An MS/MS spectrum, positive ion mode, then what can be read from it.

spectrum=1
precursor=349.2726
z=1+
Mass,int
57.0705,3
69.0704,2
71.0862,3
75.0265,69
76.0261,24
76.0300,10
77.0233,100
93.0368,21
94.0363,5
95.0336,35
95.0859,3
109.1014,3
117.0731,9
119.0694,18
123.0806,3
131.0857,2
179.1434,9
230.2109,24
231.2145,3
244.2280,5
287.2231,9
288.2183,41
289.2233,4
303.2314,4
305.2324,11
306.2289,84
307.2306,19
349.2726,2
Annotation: Tentative composition C22H37O3+. This spectrum alone may not be enough to confirm it. Some main peaks are unassigned, so the spectrum may be mixed. Elutes at 10.3 min.

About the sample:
Listed for the study as a whole: Bacteria, Fungi
Instrument: Q Exactive Plus
Run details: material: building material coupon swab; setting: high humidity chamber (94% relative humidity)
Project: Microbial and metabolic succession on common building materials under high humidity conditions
Keywords: metabolomics, built environment
Repository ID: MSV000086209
